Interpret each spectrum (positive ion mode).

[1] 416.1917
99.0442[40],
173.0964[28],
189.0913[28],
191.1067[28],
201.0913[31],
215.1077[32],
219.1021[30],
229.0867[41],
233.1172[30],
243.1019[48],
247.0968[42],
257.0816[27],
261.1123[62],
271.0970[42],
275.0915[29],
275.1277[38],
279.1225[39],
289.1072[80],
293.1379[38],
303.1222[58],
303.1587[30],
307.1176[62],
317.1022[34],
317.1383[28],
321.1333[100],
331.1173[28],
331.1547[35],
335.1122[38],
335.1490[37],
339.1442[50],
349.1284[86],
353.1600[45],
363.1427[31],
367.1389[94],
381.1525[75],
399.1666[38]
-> Tentative formulas, best first: C19H30NO9+ 0.78. If right, neutral C19H26O9, [M+NH4]+. Assuming C19H30NO9+: fragment formulas: 367.1389 C18H23O8+, 349.1284 C18H21O7+, 321.1333 C17H21O6+, 289.1072 C16H17O5+. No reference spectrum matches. tR 6.6 min.

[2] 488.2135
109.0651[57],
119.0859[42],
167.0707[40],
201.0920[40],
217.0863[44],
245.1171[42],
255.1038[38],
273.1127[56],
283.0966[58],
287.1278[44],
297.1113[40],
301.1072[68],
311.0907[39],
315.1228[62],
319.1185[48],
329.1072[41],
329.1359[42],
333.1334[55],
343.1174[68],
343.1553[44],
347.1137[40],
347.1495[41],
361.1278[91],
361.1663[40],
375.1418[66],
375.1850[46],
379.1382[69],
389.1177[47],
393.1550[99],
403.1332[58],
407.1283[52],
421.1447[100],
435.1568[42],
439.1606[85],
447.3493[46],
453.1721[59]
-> Tentative composition C22H34NO11+. tR 6.6 min.

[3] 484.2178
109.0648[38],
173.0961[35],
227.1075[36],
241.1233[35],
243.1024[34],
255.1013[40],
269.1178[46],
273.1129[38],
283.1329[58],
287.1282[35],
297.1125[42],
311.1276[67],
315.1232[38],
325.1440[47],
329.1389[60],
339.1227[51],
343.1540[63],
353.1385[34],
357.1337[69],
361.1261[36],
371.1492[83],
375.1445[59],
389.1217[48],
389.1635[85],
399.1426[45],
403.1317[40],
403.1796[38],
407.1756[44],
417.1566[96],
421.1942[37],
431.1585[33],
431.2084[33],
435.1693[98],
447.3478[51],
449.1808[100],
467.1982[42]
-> Mass differences fit H2O + NH3 to 449.1808. Assigned ions: 449.1808 C23H29O9+, 371.1492 C21H23O6+. Composition C23H34NO10+; not identified further. tR 6.6 min.

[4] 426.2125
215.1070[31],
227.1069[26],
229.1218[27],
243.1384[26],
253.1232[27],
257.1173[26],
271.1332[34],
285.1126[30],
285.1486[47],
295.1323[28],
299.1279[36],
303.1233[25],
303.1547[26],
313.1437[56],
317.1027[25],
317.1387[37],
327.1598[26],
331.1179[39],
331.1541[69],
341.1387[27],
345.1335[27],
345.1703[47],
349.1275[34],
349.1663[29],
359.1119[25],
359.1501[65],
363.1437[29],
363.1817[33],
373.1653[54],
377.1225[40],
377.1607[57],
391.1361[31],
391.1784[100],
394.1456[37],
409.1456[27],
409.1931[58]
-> Peaks explained: 377.1607 C20H25O7+, 359.1501 C20H23O6+, 331.1541 C19H23O5+. Ion C21H32NO8+, likely [M+NH4]+ of C21H28O8; structure open. Confidence 0.96. tR 6.6 min.

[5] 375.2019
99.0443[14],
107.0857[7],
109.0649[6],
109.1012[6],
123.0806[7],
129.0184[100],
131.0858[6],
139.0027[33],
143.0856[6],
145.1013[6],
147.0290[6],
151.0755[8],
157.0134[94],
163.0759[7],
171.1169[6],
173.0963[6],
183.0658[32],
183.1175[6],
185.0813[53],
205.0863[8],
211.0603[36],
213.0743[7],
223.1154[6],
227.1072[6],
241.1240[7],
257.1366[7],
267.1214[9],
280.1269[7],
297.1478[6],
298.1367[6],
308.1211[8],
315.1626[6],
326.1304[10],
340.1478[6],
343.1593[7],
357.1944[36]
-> Fragment formulas: 185.0813 C9H13O4+, 183.0658 C9H11O4+, 157.0134 C6H5O5+, 129.0184 C5H5O4+. Ion C18H31O8+, likely [M+H]+ of C18H30O8; structure open. Class: Carboxylic acids and derivatives. Confidence 0.89. tR 6.7 min.

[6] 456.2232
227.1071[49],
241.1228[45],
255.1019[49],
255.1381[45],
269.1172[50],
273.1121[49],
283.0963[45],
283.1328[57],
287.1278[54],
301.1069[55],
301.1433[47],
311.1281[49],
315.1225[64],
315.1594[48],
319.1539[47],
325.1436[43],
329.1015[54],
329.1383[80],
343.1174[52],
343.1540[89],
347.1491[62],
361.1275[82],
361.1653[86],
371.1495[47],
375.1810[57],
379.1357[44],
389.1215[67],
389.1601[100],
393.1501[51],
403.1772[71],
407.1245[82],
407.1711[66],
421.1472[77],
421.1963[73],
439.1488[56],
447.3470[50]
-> Fragment formulas: 407.1711 C21H27O8+, 389.1601 C21H25O7+, 361.1653 C20H25O6+, 361.1275 C19H21O7+, 343.1540 C20H23O5+, 329.1383 C19H21O5+. Ion C22H34NO9+, likely [M+NH4]+ of C22H30O9; structure open. tR 6.7 min.

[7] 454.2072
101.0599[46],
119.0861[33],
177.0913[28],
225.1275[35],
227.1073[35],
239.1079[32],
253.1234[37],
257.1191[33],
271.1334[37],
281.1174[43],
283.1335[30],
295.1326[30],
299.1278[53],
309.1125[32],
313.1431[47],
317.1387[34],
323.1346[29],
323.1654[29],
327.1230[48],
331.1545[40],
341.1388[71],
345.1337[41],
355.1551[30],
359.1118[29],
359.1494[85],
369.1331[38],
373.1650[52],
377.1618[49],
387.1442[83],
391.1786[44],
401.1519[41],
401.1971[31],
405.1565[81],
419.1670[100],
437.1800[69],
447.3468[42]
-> Mass differences fit NH3 to 437.1800. Fragment formulas: 387.1442 C21H23O7+, 359.1494 C20H23O6+, 341.1388 C20H21O5+. Composition C22H32NO9+; not identified further. Confidence 1.00. tR 6.7 min.

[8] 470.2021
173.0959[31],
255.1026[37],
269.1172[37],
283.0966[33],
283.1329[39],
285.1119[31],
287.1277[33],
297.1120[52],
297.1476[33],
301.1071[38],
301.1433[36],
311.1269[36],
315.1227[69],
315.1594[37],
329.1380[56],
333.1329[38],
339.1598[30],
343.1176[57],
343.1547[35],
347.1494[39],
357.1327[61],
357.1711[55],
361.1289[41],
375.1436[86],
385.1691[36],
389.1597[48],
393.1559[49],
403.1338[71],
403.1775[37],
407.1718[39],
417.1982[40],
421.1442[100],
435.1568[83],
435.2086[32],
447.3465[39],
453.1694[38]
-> Main product ions: 375.1436 C20H23O7+, 357.1327 C20H21O6+. Composition C22H32NO10+; not identified further. Confidence 1.00. tR 6.7 min.

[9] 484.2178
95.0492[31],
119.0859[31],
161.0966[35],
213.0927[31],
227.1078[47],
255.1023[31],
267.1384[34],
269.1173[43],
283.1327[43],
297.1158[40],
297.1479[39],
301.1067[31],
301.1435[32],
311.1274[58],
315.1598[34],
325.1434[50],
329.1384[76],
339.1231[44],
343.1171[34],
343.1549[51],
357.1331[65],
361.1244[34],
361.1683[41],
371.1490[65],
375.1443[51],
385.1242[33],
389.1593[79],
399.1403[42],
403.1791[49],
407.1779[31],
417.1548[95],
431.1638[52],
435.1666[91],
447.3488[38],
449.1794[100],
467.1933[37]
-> Main product ions: 435.1666 C22H27O9+, 417.1548 C22H25O8+, 389.1593 C21H25O7+, 375.1443 C20H23O7+, 371.1490 C21H23O6+, 357.1331 C20H21O6+. Composition C23H34NO10+; not identified further. Confidence 1.00. tR 6.8 min.

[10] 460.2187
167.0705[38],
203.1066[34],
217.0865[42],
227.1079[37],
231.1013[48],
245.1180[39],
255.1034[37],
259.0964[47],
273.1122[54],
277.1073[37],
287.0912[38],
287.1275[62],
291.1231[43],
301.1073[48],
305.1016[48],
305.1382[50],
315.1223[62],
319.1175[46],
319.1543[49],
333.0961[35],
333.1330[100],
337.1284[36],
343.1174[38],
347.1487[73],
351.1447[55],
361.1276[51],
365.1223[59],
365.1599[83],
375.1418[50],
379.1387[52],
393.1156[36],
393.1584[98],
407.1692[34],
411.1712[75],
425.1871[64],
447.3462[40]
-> Fragments: 365.1599 C19H25O7+, 347.1487 C19H23O6+, 333.1330 C18H21O6+. Ion C21H34NO10+, likely [M+NH4]+ of C21H30O10; structure open. tR 6.8 min.

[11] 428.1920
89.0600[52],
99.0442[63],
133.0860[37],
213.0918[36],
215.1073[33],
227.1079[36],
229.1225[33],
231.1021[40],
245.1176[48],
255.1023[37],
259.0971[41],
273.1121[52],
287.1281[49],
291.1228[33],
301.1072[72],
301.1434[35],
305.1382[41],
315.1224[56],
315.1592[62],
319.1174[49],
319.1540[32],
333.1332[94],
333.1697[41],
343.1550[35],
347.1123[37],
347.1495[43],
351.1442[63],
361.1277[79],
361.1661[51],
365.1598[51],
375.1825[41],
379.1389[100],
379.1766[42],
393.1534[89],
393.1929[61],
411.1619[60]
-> Composition C20H30NO9+; not identified further. This scan alone may not settle the call. Confidence 0.98. tR 6.8 min.

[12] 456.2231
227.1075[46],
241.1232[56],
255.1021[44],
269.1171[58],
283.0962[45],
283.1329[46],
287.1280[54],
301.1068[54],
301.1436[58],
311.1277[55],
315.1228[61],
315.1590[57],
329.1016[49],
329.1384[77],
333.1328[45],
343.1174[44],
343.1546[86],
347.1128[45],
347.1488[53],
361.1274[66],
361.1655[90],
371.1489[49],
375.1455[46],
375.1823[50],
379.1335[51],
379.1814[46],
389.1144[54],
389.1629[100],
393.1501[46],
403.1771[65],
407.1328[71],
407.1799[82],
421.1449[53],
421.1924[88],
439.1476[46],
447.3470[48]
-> Composition C22H34NO9+; not identified further. tR 6.8 min.

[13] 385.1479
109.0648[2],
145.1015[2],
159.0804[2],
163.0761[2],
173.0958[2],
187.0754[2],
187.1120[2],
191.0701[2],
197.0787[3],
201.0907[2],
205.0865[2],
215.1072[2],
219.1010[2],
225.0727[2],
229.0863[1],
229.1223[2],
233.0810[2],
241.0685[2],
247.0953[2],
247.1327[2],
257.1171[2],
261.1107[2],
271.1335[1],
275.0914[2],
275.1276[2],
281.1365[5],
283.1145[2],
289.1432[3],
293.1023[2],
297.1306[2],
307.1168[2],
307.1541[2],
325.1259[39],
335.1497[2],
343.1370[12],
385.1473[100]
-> Likely calcium adduct ion: CaC16H29N2O4S+. Confidence 0.60. tR 7.0 min.

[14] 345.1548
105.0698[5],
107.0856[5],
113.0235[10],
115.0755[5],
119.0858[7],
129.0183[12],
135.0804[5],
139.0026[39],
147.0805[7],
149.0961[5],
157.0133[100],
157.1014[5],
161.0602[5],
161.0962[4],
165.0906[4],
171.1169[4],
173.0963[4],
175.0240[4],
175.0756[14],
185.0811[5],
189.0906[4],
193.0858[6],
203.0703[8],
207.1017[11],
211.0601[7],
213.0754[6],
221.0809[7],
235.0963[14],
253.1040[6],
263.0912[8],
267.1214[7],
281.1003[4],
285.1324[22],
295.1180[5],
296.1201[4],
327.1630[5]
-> Fragments: 235.0963 C13H15O4+, 175.0756 C11H11O2+, 157.0133 C6H5O5+. Ion C16H25O8+, likely [M+H]+ of C16H24O8; structure open. Class: Carboxylic acids and derivatives. Confidence 0.82. tR 7.0 min.

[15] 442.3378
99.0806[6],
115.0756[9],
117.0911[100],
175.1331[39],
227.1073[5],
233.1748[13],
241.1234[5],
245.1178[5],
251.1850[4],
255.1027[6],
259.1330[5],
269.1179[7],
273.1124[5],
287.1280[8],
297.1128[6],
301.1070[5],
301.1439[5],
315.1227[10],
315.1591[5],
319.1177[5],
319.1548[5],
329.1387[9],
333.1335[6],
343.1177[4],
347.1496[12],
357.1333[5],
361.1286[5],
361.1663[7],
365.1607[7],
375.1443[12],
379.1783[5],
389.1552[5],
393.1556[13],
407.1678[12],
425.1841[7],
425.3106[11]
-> Mass differences fit NH3 to 425.3106. Assigned ions: 425.3106 C21H45O8+, 233.1748 C12H25O4+, 175.1331 C9H19O3+, 117.0911 C6H13O2+. Likely PPG (7), CC(O)COC(C)COC(C)COC(C)COC(C)COC(C)COC(C)CO or a close isomer (C21H44O8, [M+NH4]+). Class: Organooxygen compounds. Confidence 0.78. tR 7.0 min.
Candidates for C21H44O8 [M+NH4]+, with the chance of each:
  PPG (7), CC(O)COC(C)COC(C)COC(C)COC(C)COC(C)COC(C)CO, p=0.10
  other, p=0.90

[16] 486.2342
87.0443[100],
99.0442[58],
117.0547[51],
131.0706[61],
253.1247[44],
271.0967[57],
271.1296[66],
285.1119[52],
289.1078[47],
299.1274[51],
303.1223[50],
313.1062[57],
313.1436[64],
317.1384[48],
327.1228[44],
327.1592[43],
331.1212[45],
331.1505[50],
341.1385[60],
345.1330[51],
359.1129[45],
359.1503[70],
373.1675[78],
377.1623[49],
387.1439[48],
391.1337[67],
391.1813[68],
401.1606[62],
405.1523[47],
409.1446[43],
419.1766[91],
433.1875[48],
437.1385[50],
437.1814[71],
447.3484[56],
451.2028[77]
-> Fragment formulas: 437.1814 C22H29O9+, 401.1606 C22H25O7+, 359.1503 C20H23O6+, 87.0443 C4H7O2+. Ion C23H36NO10+, likely [M+NH4]+ of C23H32O10; structure open. tR 7.0 min.

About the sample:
Species named by the depositors: Coral reef
Material: seawater exudate (dissolved organic matter)
Setting: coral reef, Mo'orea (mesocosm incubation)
Project: IIN - Coral Reef Metabolites Moorea
Tags: GNPS, iin, coral reef, Moorea
